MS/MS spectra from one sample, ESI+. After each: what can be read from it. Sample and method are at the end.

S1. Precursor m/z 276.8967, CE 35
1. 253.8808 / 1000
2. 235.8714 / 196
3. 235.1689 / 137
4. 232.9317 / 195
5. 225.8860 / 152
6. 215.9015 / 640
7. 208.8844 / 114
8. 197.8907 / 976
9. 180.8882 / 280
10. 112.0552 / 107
Likely inorganic or metal-containing ion. Confidence 0.80.

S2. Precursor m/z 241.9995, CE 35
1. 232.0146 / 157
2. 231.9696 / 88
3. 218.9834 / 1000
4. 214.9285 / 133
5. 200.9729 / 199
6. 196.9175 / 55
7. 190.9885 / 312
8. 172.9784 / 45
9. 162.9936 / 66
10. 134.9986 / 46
Likely inorganic or metal-containing ion. Confidence 0.80.

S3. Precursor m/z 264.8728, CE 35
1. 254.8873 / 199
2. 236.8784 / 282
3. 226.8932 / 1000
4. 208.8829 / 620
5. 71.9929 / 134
Likely inorganic or metal-containing ion. Confidence 0.80.

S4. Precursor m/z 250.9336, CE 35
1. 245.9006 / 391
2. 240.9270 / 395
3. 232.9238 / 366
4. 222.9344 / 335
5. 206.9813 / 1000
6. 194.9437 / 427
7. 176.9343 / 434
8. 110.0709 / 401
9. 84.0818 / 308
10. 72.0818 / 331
Likely inorganic or metal-containing ion. Confidence 0.65.

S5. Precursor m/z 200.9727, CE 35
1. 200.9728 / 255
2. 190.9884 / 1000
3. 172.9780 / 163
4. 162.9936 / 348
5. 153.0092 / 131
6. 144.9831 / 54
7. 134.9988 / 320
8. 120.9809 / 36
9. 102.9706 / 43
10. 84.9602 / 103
Likely calcium adduct ion: CaC8H3NO3+. Confidence 0.93.

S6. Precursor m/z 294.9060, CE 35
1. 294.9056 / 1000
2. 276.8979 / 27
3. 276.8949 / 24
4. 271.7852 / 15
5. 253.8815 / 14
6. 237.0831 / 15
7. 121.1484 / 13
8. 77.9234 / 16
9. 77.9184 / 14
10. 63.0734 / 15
Likely inorganic or metal-containing ion. Confidence 0.65.

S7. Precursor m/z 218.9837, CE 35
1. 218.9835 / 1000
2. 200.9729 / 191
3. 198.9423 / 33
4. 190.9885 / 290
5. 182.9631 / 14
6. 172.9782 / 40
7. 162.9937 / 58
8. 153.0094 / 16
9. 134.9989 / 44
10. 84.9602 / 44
Tentative composition C7H4N2NaO3S+. The call may need more than this one scan. Confidence 0.69.
Peak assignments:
  134.9989 C4H4N2NaS+ (C3O3 lost)
  162.9937 C5H4N2NaOS+ (C2O2 lost)
  190.9885 C6H4N2NaO2S+ (CO lost)
  218.9835 C7H4N2NaO3S+ (precursor)

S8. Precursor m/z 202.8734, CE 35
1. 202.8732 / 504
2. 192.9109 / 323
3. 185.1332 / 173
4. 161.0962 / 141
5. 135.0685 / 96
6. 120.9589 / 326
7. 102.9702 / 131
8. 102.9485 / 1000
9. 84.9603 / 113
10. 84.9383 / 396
Likely inorganic or metal-containing ion. Confidence 0.65.
